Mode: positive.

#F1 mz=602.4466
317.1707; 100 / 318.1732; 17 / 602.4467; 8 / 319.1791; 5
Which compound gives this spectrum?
No confident match or formula. Retention 10.7 min.

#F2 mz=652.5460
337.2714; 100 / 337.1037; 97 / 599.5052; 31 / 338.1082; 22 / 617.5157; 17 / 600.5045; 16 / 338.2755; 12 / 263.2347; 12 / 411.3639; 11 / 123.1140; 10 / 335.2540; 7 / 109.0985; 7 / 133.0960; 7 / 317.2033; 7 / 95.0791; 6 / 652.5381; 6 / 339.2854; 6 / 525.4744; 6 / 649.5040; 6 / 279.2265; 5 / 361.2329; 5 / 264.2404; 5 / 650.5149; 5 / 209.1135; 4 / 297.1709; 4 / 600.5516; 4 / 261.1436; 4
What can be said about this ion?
Tentative composition C39H74NO6+. Retention 10.7 min.

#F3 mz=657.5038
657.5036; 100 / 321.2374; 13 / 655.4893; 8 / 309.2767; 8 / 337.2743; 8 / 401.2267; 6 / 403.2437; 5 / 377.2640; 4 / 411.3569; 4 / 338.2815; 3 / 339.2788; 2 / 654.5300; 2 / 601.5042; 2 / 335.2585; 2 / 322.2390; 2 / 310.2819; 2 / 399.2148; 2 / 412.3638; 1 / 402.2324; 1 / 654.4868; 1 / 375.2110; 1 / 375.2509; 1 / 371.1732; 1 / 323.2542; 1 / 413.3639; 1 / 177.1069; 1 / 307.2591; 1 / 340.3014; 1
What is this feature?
Tentative composition C39H70NaO6+. (p = 0.68). Retention 10.7 min.
Peak assignments: 307.2591 C18H36NaO2+ | 321.2374 C18H34NaO3+ | 323.2542 C18H36NaO3+ | 335.2585 C21H35O3+ | 337.2743 C21H37O3+ | 377.2640 C21H38NaO4+ | 401.2267 C22H34NaO5+ | 403.2437 C22H36NaO5+ | 411.3569 C27H48NaO+ | 657.5036 precursor

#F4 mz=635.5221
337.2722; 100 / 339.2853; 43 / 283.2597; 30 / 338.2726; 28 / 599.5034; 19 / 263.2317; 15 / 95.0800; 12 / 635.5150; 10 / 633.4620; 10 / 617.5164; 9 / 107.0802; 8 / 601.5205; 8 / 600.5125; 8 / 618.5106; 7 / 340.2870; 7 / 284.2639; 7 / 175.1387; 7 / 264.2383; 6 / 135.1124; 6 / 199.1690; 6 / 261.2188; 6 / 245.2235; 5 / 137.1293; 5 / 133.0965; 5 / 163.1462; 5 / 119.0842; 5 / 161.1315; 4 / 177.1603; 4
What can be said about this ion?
Ion C39H71O6+, likely [M+H]+ of C39H70O6; structure open. Much of the strong signal is not assigned to this ion. Retention 10.8 min.

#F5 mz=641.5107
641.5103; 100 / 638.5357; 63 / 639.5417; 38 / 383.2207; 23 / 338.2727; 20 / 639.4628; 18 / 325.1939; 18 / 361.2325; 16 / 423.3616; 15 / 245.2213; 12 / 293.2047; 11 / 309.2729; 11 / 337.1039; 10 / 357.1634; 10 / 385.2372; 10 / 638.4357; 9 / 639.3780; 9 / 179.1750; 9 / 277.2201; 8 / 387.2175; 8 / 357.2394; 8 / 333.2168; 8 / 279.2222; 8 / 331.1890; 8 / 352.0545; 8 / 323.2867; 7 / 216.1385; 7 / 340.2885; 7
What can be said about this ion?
Tentative composition C39H70NaO5+. Another ion of the same compound would help confirm this. Much of the strong signal is not assigned to this ion. Retention 10.8 min.

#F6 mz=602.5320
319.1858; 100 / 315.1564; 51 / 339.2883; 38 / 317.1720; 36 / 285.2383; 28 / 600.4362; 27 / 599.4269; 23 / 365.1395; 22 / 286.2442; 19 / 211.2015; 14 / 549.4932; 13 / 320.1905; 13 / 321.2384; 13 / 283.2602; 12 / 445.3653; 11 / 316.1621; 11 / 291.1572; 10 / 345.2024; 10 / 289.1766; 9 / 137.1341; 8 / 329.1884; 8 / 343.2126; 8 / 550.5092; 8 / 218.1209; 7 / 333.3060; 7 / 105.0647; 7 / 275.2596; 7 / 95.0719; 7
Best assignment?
Low-mass fragments fit 105.0647 C3H9N2O2+. Retention 11.2 min.

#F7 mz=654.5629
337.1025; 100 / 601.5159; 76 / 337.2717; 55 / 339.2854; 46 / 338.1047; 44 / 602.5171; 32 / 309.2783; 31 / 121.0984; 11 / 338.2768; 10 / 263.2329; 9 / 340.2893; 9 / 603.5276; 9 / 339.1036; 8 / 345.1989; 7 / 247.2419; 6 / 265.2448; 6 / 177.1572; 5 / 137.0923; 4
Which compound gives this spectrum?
Tentative composition C39H76NO6+. Retention 11.2 min.

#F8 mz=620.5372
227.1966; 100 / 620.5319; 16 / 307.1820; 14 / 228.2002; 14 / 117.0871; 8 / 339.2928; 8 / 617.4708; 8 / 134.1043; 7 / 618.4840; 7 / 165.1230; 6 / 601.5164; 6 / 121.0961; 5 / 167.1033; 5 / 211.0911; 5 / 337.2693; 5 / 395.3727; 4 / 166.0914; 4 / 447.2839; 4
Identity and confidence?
Low-mass fragments fit 165.1230 C6H17N2O3+, 121.0961 C4H13N2O2+. Retention 11.2 min.

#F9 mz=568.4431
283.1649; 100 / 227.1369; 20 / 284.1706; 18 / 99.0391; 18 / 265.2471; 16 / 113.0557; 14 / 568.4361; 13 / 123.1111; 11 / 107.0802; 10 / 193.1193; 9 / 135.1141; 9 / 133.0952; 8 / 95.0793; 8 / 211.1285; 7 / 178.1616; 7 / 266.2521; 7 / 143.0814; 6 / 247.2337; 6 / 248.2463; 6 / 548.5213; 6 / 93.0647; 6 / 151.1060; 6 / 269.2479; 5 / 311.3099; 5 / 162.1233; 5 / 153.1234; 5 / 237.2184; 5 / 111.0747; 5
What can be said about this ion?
Low-mass fragments fit 162.1233 C6H16N3O2+, 143.0814 C6H11N2O2+. Retention 11.7 min.

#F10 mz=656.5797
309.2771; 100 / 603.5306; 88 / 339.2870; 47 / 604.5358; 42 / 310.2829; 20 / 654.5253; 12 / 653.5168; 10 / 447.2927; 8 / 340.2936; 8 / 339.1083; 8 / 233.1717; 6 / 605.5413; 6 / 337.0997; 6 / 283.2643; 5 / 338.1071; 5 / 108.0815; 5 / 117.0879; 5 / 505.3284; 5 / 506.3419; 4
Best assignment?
Tentative composition C39H78NO6+. Retention 11.9 min.
Peak assignments: 309.2771 C20H37O2+ | 339.2870 C21H39O3+ | 603.5306 C39H71O4+ (loss of 2 H2O + NH3)

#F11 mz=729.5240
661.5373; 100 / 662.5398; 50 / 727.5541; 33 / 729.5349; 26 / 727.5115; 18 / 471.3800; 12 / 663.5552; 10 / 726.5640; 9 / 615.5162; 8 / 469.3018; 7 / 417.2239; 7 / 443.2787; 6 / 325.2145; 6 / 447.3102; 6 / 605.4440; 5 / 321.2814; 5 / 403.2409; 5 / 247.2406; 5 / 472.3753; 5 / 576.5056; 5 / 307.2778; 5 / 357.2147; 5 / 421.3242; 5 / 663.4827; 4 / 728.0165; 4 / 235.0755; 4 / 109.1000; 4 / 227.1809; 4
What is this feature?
Tentative composition C42H74NaO8+. Another ion of the same compound would help confirm this. (p = 0.67). Retention 12.0 min.
Peak assignments: 109.1000 C8H13+ | 235.0755 C16H11O2+ | 247.2406 C18H31+ | 417.2239 C22H34NaO6+ | 447.3102 C27H43O5+ | 615.5162 C36H71O7+ | 663.4827 C39H67O8+ (loss of C3H7Na)

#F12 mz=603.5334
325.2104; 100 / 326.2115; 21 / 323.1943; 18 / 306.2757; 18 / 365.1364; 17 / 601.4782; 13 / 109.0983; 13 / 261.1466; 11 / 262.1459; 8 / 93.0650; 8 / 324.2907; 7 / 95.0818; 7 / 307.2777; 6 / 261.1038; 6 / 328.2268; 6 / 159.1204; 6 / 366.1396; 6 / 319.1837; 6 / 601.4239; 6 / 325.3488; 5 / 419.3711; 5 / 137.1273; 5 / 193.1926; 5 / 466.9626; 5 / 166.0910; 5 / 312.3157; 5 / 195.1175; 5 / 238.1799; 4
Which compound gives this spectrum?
Tentative composition C39H71O4+. Much of the strong signal is not assigned to this ion. Retention 12.0 min.

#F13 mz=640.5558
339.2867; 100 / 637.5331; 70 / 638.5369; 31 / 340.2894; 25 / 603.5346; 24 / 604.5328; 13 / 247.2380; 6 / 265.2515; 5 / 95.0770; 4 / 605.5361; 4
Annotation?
Tentative composition C39H75O6+. The selected precursor is its M+1 isotope peak. Retention 12.0 min.

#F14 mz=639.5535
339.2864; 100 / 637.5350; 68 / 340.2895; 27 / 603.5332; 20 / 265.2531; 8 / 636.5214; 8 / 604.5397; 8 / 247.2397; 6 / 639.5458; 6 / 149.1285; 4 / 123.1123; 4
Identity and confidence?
Tentative composition C39H75O6+. Another ion of the same compound would help confirm this. Retention 12.1 min.

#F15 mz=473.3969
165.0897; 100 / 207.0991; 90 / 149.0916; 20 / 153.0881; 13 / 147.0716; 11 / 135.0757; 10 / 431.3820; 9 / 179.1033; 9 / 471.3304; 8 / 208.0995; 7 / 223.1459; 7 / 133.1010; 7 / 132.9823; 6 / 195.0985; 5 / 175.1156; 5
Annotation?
Tentative composition C31H53O3+. The call may need more than this one scan. Much of the strong signal is not assigned to this ion. Retention 12.1 min.

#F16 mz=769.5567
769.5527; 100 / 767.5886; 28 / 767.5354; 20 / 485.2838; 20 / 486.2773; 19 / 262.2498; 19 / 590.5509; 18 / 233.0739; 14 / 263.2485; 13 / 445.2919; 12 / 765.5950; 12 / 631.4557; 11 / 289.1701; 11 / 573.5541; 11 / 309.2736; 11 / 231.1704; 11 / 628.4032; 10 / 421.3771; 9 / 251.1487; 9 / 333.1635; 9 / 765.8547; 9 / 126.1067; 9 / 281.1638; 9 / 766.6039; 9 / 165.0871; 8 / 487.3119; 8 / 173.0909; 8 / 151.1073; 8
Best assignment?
Low-mass fragments fit 173.0909 C7H13N2O3+, 151.1073 C5H15N2O3+. Retention 12.2 min.

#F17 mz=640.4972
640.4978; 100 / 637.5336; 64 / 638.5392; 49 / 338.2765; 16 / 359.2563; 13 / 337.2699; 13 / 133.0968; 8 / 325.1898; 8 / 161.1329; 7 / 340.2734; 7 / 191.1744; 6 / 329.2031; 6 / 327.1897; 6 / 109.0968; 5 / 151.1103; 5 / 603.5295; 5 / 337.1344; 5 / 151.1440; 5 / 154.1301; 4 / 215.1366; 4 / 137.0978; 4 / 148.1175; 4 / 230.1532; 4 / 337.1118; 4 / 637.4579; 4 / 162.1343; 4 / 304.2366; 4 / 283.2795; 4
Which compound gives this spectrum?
Low-mass fragments fit 133.0968 C5H13N2O2+. Retention 12.5 min.

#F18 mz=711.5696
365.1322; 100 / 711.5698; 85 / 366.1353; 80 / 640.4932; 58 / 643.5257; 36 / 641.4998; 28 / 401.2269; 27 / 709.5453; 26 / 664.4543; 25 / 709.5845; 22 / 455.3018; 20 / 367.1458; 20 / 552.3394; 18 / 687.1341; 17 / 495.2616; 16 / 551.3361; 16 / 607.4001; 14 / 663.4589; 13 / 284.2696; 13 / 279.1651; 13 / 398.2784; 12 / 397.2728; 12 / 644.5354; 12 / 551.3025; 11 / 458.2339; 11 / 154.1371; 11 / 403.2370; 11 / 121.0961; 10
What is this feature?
Low-mass fragments fit 121.0961 C4H13N2O2+. Retention 12.7 min.

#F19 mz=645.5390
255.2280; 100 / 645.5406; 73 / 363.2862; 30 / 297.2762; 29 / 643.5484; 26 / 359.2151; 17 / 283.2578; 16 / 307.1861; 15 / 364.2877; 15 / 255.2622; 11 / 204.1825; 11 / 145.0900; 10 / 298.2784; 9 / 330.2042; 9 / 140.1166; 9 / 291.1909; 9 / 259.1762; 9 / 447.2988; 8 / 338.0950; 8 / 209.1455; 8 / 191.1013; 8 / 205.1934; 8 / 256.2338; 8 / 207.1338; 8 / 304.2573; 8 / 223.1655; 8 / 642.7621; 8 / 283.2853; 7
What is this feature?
Tentative composition C39H74NaO5+. Another ion of the same compound would help confirm this. Much of the strong signal is not assigned to this ion. Retention 12.8 min.

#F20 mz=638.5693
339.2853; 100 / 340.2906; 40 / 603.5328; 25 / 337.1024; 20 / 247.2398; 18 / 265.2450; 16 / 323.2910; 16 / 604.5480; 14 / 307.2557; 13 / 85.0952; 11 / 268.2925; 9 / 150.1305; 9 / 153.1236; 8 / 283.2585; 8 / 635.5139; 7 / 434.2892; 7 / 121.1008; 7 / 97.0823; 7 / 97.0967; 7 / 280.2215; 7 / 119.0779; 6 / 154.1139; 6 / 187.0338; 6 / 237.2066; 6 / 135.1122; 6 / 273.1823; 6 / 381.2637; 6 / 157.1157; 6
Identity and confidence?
The ion is C39H76NO5+. Much of the strong signal is not assigned to this ion. Retention 12.9 min.

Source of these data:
Sample origin: Homo sapiens
Mass spectrometer: maXis
Study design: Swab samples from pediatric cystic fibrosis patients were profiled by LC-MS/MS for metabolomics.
This injection: clinical group: pediatric cystic fibrosis; method: maXis LC-MS/MS
Dataset: Pediatric CF samples
